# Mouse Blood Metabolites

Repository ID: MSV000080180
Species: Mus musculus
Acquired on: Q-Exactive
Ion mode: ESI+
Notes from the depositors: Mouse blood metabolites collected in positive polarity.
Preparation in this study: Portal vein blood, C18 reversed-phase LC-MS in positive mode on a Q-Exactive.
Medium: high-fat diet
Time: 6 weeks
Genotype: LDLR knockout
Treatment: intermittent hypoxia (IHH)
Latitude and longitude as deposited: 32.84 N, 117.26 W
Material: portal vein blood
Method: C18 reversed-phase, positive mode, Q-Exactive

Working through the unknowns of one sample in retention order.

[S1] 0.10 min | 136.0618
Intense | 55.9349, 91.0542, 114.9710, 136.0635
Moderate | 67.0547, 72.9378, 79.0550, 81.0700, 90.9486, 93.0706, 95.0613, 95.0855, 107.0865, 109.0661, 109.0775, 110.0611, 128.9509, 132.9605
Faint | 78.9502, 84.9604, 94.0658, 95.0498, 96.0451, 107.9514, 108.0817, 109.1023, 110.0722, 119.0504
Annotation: Ion formula probably C5H6N5+. This spectrum alone may not be enough to confirm it. Much of the strong signal is not assigned to this ion.

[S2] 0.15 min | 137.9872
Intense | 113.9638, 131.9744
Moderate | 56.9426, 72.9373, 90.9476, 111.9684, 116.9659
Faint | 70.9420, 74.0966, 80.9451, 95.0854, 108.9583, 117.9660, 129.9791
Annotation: Reads as inorganic or metal-containing ion.

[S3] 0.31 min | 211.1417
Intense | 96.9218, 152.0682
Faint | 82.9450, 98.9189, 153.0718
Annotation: [M+Na]+ of C9H20N2O2, probably Nepsilon,nepsilon,nepsilon-trimethyllysine, C[N+](C)(C)CCCCC(N)C(=O)[O-].
Peak assignments: 152.0682 C6H11NNaO2+ (piece *CCCCC(N)C(=O)[O-])
Chance of each structure for C9H20N2O2 [M+Na]+: Nepsilon,nepsilon,nepsilon-trimethyllysine, C[N+](C)(C)CCCCC(N)C(=O)[O-]: 86% | something else: 14%

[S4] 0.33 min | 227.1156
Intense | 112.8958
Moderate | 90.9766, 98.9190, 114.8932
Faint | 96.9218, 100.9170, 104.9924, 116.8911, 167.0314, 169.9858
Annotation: The ion is C9H20KN2O2+. Another ion of the same compound would help confirm this. Much of the strong signal is not assigned to this ion.

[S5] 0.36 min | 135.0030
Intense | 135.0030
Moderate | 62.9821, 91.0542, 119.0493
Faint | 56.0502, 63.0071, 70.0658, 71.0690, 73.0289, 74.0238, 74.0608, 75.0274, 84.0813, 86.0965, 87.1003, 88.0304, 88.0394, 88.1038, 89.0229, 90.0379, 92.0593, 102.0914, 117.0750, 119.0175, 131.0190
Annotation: No confident formula. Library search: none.

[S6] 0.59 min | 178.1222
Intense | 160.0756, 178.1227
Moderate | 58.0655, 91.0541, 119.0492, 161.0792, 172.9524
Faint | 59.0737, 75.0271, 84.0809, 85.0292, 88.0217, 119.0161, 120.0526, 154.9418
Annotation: The ion is C11H16NO+. A better scan would help confirm this.

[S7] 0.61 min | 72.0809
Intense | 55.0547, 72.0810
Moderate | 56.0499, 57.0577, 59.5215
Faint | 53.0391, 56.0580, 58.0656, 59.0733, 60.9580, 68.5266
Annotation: Ion formula probably C4H10N+. May be an in-source fragment.
Peak assignments: 55.0547 C4H7+ | 56.0499 C3H6N+ | 58.0656 C3H8N+ | 72.0810 C4H10N+ precursor

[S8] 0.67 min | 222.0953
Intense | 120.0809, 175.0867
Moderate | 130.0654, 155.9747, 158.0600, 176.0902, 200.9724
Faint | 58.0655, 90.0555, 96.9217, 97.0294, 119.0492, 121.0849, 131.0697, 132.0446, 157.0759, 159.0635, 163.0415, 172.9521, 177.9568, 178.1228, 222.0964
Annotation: Ion formula probably C8H16NO6+. This spectrum alone may not be enough to confirm it. Much of the strong signal is not assigned to this ion.
